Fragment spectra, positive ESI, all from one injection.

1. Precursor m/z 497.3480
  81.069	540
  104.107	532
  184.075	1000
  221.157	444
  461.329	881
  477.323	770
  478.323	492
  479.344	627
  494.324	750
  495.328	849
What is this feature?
Losses from the precursor: 2 H2O to 461.329. Fragments with one fitting formula: 104.107 C5H14NO+. Commonly read as 104.107 (choline), though other structures fit. It comes off at 7.1 min.

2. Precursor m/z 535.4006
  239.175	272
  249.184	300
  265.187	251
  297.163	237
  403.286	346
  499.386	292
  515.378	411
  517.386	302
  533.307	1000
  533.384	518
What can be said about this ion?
Unassigned. It comes off at 7.2 min.

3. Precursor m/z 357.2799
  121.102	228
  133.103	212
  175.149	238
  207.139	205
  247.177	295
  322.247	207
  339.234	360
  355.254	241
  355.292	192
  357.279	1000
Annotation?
Ion formula probably C24H37O2+. This scan alone may not settle the call. It comes off at 7.1 min.

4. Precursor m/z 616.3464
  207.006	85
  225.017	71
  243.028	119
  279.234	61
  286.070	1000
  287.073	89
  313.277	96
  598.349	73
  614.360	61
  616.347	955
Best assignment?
Likely formula C27H54NO12P ([M+H]+, ion C27H55NO12P+). It comes off at 7.2 min.
Peak assignments: 207.006 C6H8O6P+; 279.234 C18H31O2+; 313.277 C19H37O3+; 616.347 C27H55NO12P+ (precursor)

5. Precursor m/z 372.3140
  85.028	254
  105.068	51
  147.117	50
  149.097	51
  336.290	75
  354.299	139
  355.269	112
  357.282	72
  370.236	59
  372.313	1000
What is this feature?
Ion formula probably C21H42NO4+. This scan alone may not settle the call. It comes off at 7.2 min.

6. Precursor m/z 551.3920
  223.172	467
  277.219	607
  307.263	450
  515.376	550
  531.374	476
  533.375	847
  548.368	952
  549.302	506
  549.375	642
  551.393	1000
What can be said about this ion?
No annotation. It comes off at 7.2 min.

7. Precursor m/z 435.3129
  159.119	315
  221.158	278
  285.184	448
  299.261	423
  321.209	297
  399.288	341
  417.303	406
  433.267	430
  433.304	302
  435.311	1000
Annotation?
Ion formula probably C26H43O5+. It comes off at 7.0 min.

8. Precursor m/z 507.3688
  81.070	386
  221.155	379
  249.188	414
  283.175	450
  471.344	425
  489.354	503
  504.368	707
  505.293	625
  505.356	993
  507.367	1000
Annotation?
Ion formula probably C30H51O6+. It comes off at 7.0 min.

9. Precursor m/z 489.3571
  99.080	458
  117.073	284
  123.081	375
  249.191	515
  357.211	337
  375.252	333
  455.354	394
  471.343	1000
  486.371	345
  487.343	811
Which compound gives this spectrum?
Ion formula probably C30H49O5+. It comes off at 7.2 min.

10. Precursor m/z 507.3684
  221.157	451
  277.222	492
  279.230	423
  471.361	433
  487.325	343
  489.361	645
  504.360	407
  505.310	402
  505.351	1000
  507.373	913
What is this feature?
Ion formula probably C30H51O6+. It comes off at 7.2 min.

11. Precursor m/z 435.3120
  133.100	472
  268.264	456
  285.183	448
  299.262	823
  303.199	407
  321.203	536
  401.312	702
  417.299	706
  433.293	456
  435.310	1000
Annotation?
Ion formula probably C26H43O5+. It comes off at 7.1 min.

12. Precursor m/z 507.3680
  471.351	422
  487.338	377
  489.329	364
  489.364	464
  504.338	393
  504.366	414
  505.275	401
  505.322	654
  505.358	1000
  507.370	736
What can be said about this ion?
Ion formula probably C30H51O6+. Much of the strong signal is not assigned to this ion. It comes off at 7.0 min.

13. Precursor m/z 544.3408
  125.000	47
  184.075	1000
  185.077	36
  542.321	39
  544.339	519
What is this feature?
Tentatively the lipid LPC 20:4 (C28H50NO7P, [M+H]+). It comes off at 7.2 min.
Peak assignments: 125.000 C2H6O4P+; 184.075 C5H15NO4P+; 544.339 C28H51NO7P+ (precursor)

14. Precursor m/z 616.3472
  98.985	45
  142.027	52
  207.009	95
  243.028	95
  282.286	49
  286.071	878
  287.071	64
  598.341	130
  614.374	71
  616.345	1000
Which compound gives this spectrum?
Likely formula C27H54NO12P ([M+H]+, ion C27H55NO12P+). It comes off at 7.2 min.
Peak assignments: 98.985 H4O4P+; 142.027 C2H9NO4P+; 243.028 C6H12O8P+; 598.341 C27H53NO11P+ (loss of H2O); 616.345 C27H55NO12P+ (precursor)

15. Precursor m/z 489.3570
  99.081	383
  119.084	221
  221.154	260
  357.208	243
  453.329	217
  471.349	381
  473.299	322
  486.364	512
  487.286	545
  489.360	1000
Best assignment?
Losses from the precursor: H2O to 471.349. It comes off at 7.2 min.

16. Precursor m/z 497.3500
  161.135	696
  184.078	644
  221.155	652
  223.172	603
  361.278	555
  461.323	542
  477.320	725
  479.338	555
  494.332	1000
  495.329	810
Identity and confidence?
Ion formula probably C28H49O7+. It comes off at 7.1 min.

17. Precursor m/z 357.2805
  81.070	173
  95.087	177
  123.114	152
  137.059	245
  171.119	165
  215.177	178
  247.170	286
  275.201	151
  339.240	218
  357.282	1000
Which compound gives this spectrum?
Ion formula probably C24H37O2+. It comes off at 7.0 min.

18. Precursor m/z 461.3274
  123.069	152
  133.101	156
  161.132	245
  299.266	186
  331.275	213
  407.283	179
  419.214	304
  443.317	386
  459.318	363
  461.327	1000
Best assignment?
Ion formula probably C28H45O5+. It comes off at 7.0 min.

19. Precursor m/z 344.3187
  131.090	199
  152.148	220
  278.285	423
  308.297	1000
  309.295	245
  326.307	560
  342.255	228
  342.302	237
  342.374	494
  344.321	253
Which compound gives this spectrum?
Ion formula probably C20H42NO3+. Much of the strong signal is not assigned to this ion. It comes off at 7.0 min.

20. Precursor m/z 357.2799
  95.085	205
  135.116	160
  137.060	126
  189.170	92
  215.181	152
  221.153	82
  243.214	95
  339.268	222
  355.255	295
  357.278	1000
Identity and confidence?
Ion formula probably C24H37O2+. It comes off at 7.0 min.

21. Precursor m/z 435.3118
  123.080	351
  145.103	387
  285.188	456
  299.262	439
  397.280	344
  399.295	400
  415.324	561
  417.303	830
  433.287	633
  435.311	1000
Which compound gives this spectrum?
Ion formula probably C26H43O5+. It comes off at 7.0 min.

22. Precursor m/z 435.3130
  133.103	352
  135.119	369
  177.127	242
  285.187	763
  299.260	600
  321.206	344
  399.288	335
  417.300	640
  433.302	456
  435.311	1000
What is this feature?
Ion formula probably C26H43O5+. It comes off at 7.0 min.
Peak assignments: 133.103 C10H13+; 135.119 C10H15+; 177.127 C12H17O+; 299.260 C18H35O3+; 321.206 C19H29O4+; 399.288 C26H39O3+ (loss of 2 H2O); 417.300 C26H41O4+ (loss of H2O); 435.311 C26H43O5+ (precursor)

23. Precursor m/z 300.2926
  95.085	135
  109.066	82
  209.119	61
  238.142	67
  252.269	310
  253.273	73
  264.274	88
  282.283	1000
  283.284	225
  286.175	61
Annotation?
Likely formula C18H37NO2 ([M+H]+, ion C18H38NO2+). It comes off at 7.0 min.
Peak assignments: 95.085 C7H11+; 109.066 C7H9O+; 252.269 C17H34N+ (loss of CH4O2); 282.283 C18H36NO+ (loss of H2O)

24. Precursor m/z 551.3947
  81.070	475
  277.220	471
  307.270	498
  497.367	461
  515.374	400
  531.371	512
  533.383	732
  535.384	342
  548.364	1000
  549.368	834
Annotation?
Losses from the precursor: H2O to 533.383, 2 H2O to 515.374, 3 H2O to 497.367. It comes off at 7.3 min.

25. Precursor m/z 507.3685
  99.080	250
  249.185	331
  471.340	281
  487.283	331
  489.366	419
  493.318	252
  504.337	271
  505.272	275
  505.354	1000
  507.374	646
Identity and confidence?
Ion formula probably C30H51O6+. This scan alone may not settle the call. It comes off at 7.1 min.

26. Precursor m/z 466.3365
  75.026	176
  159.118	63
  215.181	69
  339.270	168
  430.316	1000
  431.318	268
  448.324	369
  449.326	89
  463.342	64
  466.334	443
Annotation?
[M+H]+ of C27H47NO3S; a weak lead is CSCCNC(=O)CCC(C)C1CCC2C3CCC4CC(O)CCC4(C)C3CC(O)C12C or something close to it. Likely class: Steroids and steroid derivatives. It comes off at 7.0 min.
Structure candidates for C27H47NO3S [M+H]+, most likely first: 0.41 CSCCNC(=O)CCC(C)C1CCC2C3CCC4CC(O)CCC4(C)C3CC(O)C12C; 0.21 CSCCNC(=O)CCC(C)C1CCC2C3C(O)CC4CC(O)CCC4(C)C3CCC12C; 0.38 none of these
Peak assignments: 75.026 C3H7S+; 159.118 C12H15+; 215.181 C16H23+; 339.270 C24H35O+; 430.316 C27H44NOS+ (loss of 2 H2O); 448.324 C27H46NO2S+ (loss of H2O); 466.334 C27H48NO3S+ (precursor)

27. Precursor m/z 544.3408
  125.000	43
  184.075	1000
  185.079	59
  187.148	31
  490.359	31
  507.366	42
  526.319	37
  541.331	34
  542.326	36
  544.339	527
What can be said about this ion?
Likely formula C28H50NO7P ([M+H]+, ion C28H51NO7P+). It comes off at 7.2 min.
Peak assignments: 125.000 C2H6O4P+; 544.339 C28H51NO7P+ (precursor)

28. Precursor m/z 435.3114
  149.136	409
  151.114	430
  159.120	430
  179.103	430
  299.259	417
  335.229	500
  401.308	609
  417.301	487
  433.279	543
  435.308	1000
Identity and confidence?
Ion formula probably C26H43O5+. Much of the strong signal is not assigned to this ion. It comes off at 7.1 min.

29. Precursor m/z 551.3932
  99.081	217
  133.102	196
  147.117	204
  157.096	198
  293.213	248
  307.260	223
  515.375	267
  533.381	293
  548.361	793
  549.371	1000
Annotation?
Losses from the precursor: H2O to 533.381, 2 H2O to 515.375. It comes off at 7.2 min.

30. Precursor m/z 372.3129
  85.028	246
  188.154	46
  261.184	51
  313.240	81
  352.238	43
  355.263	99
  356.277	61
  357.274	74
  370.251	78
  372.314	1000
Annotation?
Ion formula probably C21H42NO4+. It comes off at 7.2 min.

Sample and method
Species: Mus musculus
MS platform: maXis
Preparation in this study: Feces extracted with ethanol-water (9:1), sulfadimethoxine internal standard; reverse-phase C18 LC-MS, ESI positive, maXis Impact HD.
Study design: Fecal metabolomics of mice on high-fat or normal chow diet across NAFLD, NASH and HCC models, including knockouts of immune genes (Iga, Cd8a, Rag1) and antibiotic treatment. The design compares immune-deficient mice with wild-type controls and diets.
Treatment: high-fat diet
Extract: ethanol-water (9:1)
Material: feces
Time: 6 months
Method: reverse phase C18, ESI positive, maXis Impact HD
Strain: C57Bl/6
Health: obese, CD8KO
Antibiotics: none
Genotype: Cd8a knockout
Data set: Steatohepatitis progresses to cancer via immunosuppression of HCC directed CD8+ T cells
